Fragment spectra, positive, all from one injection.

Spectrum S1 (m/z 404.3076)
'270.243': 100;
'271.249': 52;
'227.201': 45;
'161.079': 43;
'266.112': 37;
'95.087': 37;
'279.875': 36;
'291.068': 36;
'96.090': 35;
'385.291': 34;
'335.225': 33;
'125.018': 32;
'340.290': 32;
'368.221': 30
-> Mass differences fit CH2O2 + H2O to 340.290. Small ions: 95.087 C7H11+. tR 377 s.

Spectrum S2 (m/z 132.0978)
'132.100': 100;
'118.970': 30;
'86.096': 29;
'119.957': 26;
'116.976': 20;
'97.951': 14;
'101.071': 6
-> No confident match or formula. tR 497 s.

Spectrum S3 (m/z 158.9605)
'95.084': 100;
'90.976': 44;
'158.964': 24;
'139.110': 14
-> Reads as inorganic or metal-containing ion. A better scan would help confirm this. Confidence 0.69. tR 552 s.

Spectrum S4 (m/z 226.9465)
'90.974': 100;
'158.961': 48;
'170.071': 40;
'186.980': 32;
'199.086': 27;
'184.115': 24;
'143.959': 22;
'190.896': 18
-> Reads as inorganic or metal-containing ion. Confidence 0.80. tR 553 s.

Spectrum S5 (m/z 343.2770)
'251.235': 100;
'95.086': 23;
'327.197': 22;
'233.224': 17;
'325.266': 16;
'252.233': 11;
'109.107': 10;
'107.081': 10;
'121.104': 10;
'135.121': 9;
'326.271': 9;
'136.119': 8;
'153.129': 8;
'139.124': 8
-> Mass differences fit H2O to 325.266. Small ions: 139.124 C8H15N2+. Ranked ion formulas (unconfirmed): C22H35N2O+, score 0.27. tR 421 s.

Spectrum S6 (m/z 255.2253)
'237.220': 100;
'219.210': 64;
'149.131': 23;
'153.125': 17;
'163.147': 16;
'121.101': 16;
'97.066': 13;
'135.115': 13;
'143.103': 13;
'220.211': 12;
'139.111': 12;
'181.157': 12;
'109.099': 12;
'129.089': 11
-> No confident match or formula. tR 431 s.

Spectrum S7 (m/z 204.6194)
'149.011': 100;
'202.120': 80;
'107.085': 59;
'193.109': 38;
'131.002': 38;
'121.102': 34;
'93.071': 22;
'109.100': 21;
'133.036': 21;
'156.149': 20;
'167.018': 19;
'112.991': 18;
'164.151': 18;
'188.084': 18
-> Not annotated. tR 406 s.

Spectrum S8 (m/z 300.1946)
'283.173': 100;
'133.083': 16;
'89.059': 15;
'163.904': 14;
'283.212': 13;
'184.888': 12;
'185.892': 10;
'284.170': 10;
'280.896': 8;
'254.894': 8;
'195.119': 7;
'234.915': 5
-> Best ion formula, uncertain: C19H26NO2+. Much of the strong signal is not assigned to this ion. tR 544 s.

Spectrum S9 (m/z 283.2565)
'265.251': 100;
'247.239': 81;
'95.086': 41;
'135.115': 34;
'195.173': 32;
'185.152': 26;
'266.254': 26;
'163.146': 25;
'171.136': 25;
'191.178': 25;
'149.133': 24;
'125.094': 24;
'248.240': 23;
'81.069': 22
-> No confident match or formula. tR 463 s.

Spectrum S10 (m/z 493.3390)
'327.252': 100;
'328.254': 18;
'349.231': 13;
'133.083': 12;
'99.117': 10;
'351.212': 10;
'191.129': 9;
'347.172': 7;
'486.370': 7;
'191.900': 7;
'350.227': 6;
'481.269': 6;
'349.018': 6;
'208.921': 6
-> Small ions: 99.117 C7H15+. tR 525 s.

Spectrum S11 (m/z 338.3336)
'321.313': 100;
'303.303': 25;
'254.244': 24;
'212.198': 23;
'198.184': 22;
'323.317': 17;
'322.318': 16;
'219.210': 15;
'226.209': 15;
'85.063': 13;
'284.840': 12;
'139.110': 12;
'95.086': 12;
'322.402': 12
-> Small ions: 95.086 C7H11+. tR 504 s.

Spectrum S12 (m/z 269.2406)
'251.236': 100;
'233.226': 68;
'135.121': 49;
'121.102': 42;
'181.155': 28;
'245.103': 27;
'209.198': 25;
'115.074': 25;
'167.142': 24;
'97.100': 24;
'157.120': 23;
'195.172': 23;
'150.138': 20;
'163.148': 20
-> No confident match or formula. tR 446 s.

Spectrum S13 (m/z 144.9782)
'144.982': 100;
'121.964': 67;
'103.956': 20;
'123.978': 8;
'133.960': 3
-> Reads as inorganic or metal-containing ion. Confidence 0.80. tR 582 s.

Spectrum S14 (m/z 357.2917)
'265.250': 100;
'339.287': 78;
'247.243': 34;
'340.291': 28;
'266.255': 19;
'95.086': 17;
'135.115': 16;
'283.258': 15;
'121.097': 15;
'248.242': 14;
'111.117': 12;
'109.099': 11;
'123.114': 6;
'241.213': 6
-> Small ions: 111.117 C8H15+, 95.086 C7H11+. tR 436 s.

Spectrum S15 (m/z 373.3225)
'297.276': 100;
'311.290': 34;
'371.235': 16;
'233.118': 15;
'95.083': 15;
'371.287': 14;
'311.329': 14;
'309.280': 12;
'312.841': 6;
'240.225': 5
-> Ranked ion formulas (unconfirmed): C22H46O2P+, score 0.46. tR 493 s.

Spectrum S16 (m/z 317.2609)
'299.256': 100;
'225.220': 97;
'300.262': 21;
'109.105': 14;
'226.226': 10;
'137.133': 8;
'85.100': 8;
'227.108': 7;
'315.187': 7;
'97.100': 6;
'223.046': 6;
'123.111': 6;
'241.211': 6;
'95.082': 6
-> Small ions: 97.100 C7H13+, 85.100 C6H13+. tR 412 s.

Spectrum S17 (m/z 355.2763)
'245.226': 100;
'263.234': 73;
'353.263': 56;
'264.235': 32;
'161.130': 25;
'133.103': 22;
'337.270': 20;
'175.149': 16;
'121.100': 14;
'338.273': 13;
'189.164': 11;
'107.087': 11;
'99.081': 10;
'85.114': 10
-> Small ions: 107.087 C8H11+. tR 423 s.

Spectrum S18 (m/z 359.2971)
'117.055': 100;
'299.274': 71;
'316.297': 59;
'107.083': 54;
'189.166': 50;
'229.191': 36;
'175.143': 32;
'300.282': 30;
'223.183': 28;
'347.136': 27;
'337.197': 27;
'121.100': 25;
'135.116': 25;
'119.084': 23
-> Mass differences fit C2H4O2 to 299.274. tR 408 s.

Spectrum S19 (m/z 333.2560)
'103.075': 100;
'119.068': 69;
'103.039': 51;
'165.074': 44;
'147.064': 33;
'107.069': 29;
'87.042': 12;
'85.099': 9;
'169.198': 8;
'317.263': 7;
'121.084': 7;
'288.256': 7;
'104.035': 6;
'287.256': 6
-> Small ions: 107.069 C4H11O3+, 103.039 C4H7O3+. tR 398 s.

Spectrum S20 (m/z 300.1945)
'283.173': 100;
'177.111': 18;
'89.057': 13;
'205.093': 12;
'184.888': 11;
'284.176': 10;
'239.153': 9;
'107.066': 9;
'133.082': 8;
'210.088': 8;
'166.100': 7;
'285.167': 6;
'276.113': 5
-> Best ion formula, uncertain: C19H26NO2+. A better scan would help confirm this. Much of the strong signal is not assigned to this ion. tR 580 s.

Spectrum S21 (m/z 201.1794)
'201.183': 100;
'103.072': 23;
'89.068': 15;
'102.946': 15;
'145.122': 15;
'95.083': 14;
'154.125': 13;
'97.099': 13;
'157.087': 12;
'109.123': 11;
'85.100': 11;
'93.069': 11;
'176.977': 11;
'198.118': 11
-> No confident match or formula. tR 377 s.

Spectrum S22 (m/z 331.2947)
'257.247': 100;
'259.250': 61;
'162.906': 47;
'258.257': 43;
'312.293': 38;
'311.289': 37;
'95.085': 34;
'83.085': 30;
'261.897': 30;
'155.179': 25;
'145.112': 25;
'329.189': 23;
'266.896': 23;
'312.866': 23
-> Mass differences fit HF to 311.289. Small ions: 155.179 C11H23+, 83.085 C6H11+. tR 484 s.

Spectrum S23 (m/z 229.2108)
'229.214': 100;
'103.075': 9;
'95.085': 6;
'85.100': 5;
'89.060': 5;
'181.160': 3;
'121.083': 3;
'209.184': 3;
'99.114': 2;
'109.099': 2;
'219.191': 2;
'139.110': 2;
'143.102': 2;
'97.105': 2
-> Not annotated. tR 418 s.

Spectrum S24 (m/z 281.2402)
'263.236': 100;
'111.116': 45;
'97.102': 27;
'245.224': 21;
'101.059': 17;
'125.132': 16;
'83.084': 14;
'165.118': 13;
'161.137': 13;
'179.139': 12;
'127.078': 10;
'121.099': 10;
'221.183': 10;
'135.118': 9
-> No confident match or formula. tR 439 s.

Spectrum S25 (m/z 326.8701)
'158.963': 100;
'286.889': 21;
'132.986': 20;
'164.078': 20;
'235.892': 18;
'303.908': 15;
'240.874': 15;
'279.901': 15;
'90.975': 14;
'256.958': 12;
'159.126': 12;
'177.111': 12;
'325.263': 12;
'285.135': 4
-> Reads as inorganic or metal-containing ion. A better scan would help confirm this. Confidence 0.67. tR 557 s.

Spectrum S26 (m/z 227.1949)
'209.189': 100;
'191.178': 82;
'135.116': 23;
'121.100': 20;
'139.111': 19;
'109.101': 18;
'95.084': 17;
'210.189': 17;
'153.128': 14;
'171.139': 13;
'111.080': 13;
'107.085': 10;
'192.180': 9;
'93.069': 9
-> Unknown. tR 391 s.

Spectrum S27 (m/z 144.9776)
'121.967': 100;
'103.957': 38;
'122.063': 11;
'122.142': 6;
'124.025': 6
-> Reads as inorganic or metal-containing ion. A better scan would help confirm this. Confidence 0.59. tR 544 s.

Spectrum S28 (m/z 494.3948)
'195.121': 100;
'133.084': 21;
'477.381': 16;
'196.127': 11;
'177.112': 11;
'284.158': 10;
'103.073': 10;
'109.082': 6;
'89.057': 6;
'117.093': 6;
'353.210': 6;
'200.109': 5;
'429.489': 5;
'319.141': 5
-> Ranked ion formulas (unconfirmed): C28H52N3O4+, score 0.09. tR 388 s.

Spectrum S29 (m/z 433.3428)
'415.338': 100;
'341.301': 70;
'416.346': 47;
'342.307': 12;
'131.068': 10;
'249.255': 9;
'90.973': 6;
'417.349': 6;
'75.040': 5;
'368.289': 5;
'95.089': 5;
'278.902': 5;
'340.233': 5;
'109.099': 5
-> Ranked ion formulas (unconfirmed): C24H50O4P+, score 0.35. tR 443 s.

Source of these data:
Organism: Homo sapiens
Acquired on: maXis
Clinical group: healthy
Method: C18 reverse phase, ESI positive, maXis
Material: facial skin swab
Extract: ethanol-water 1:1
Dataset: Shiseido skin samples
MassIVE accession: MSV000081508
